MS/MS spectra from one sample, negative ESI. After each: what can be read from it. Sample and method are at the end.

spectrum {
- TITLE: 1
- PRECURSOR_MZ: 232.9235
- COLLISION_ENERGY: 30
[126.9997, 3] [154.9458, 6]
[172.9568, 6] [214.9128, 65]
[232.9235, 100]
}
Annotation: Likely inorganic or metal-containing ion. (p = 0.80). RT 346 s.

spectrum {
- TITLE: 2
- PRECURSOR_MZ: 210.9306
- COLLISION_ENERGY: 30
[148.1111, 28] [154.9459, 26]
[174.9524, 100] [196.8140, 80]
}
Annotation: Likely inorganic or metal-containing ion. (p = 0.65). RT 347 s.

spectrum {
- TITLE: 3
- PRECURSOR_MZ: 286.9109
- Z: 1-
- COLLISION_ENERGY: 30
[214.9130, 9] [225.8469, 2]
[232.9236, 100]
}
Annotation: Likely inorganic or metal-containing ion. A better scan would help confirm this. (p = 0.78). RT 348 s.

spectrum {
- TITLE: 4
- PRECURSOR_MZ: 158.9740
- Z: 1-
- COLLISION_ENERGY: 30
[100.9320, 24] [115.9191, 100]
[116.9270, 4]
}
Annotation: Likely inorganic or metal-containing ion. (p = 0.80). RT 348 s.

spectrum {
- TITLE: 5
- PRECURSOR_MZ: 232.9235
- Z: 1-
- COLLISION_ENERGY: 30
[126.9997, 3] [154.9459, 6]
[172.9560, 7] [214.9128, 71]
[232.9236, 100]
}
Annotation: Likely inorganic or metal-containing ion. (p = 0.80). RT 349 s.

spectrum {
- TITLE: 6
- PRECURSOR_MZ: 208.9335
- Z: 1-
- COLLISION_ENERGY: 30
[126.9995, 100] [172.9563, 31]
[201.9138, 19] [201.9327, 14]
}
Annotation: Likely inorganic or metal-containing ion. A better scan would help confirm this. (p = 0.78). RT 350 s.

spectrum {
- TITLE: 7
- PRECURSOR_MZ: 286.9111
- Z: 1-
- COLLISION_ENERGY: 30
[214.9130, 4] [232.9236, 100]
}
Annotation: Likely inorganic or metal-containing ion. A better scan would help confirm this. (p = 0.78). RT 350 s.

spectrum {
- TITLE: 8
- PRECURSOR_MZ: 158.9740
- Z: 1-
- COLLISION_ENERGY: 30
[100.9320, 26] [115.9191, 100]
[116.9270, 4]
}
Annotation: Likely inorganic or metal-containing ion. (p = 0.80). RT 351 s.

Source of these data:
Organism or sample type: Homo sapiens
Instrument: Thermo Q Exactive Plus Orbitrap
Preparation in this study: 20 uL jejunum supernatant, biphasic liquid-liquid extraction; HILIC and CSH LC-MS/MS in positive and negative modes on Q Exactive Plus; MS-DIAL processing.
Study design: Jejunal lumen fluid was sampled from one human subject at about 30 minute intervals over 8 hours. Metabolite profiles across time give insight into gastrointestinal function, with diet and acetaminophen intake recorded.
Method: CSH, negative mode
Time: time point 3
Material: jejunum lumen supernatant
Run details: factor: Time point 3
Study: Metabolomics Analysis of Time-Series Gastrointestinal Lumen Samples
